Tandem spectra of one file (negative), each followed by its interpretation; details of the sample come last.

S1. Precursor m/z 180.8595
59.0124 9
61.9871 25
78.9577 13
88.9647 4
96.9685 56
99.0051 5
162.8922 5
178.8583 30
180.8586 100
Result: Likely inorganic or metal-containing ion. Retention time: 15.8 min. Energy setting: 24.

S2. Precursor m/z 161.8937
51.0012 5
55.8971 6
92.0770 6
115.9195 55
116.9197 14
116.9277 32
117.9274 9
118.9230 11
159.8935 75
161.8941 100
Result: Likely inorganic or metal-containing ion. Retention time: 15.8 min. Energy setting: 24.

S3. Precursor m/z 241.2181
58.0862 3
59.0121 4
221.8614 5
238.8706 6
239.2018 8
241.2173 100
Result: Ion formula probably C15H29O2-. The spectrum may be mixed. Retention time: 15.8 min. Energy setting: 24.

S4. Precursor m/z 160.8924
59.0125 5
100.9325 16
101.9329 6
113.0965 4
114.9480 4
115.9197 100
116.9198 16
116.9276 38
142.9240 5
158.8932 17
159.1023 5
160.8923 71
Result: Likely inorganic or metal-containing ion. Retention time: 15.9 min. Energy setting: 24.

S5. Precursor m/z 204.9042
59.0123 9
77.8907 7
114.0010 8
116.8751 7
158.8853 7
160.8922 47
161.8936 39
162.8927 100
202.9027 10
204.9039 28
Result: Likely inorganic or metal-containing ion. The spectrum may be mixed. Retention time: 15.8 min. Energy setting: 24.

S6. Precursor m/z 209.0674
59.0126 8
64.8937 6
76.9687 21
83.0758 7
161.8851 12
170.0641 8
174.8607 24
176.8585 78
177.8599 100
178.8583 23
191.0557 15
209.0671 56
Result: Likely inorganic or metal-containing ion. The spectrum may be mixed. Retention time: 15.9 min. Energy setting: 24.

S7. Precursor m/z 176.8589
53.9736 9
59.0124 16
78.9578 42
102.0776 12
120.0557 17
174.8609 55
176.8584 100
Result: Likely inorganic or metal-containing ion. Retention time: 15.8 min. Energy setting: 24.

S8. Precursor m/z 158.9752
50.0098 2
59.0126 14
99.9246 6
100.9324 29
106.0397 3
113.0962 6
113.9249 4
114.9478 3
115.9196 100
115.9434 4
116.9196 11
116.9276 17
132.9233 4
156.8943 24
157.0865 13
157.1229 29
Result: Likely inorganic or metal-containing ion. The spectrum may be mixed. Retention time: 15.9 min. Energy setting: 24.

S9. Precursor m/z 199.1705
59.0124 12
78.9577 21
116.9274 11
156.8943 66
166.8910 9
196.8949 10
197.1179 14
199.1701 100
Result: Likely inorganic or metal-containing ion. This scan alone may not settle the call. The spectrum may be mixed. Retention time: 15.9 min. Energy setting: 24.

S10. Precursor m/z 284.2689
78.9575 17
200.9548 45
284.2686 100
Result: Ion formula C18H35O2-; adduct and structure open. What was isolated is the M+1 isotope of that ion. Retention time: 15.9 min. Energy setting: 24.

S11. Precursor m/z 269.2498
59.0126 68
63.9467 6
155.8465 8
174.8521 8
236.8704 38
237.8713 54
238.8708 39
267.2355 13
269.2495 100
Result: C17H33O2-; most likely C17H34O2 as [M-H]-. No structure assigned. The spectrum may be mixed. Retention time: 15.9 min. Energy setting: 24.

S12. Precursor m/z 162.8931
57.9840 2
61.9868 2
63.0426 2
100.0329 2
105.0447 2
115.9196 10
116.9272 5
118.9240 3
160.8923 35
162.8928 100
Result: Likely inorganic or metal-containing ion. Retention time: 15.8 min. Energy setting: 24.

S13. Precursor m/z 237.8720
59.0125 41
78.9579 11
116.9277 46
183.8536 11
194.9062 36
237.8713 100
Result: Likely inorganic or metal-containing ion. Retention time: 15.9 min. Energy setting: 24.

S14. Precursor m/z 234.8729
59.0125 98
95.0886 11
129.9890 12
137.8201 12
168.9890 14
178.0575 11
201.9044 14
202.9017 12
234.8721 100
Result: Likely inorganic or metal-containing ion. This scan alone may not settle the call. Retention time: 15.9 min. Energy setting: 24.

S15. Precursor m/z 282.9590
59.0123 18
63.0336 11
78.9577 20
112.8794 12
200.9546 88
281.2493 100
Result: Likely inorganic or metal-containing ion. This scan alone may not settle the call. The spectrum may be mixed. Retention time: 15.9 min. Energy setting: 24.

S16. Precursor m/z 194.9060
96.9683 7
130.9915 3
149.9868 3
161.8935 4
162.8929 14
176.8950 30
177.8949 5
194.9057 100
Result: Likely inorganic or metal-containing ion. Retention time: 15.9 min. Energy setting: 24.

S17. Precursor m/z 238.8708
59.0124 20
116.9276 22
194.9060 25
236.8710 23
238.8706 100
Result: Likely inorganic or metal-containing ion. Retention time: 15.9 min. Energy setting: 24.

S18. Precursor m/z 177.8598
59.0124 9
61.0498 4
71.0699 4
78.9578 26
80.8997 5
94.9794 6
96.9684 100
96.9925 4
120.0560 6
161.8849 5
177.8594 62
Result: Likely inorganic or metal-containing ion. Retention time: 15.8 min. Energy setting: 24.

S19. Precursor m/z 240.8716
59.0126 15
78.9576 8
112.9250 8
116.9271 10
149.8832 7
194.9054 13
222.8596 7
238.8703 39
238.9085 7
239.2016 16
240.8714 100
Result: Likely inorganic or metal-containing ion. The spectrum may be mixed. Retention time: 15.9 min. Energy setting: 24.

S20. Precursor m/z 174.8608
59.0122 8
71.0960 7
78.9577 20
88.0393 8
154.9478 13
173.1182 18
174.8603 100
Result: Likely inorganic or metal-containing ion. Retention time: 15.8 min. Energy setting: 24.

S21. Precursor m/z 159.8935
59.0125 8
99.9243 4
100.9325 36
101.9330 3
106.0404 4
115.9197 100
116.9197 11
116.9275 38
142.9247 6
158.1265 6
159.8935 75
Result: Likely inorganic or metal-containing ion. Retention time: 15.9 min. Energy setting: 24.

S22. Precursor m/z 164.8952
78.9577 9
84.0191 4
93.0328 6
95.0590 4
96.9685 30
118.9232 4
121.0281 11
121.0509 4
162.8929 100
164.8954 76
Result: Likely inorganic or metal-containing ion. Retention time: 15.8 min. Energy setting: 24.

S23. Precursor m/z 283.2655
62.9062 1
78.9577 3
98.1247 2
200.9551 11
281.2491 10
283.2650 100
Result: C18H35O2-; most likely C18H36O2 as [M-H]-. No structure assigned. Retention time: 16.0 min. Energy setting: 24.

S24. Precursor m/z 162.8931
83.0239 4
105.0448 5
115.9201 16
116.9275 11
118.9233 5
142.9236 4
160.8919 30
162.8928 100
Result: Likely inorganic or metal-containing ion. Retention time: 16.0 min. Energy setting: 24.

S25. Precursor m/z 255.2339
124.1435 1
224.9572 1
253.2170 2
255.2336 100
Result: Ion formula C16H31O2-; adduct and structure open. Retention time: 15.9 min. Energy setting: 24.

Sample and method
Organism: Homo sapiens
Acquired on: Thermo Q Exactive Orbitrap
Study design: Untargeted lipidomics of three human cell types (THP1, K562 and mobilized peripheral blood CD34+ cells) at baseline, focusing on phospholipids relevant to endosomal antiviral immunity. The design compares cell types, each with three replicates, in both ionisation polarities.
Genotype: IFITM3 overexpression
Strain: THP1
Material: cultured cells
Sample metadata: group: THP1 Oe-IFITM3; chromatography: Reversed phase; ACQUITY UPLC HSS T3 (150 x 2.1mm,1.8um)
Title: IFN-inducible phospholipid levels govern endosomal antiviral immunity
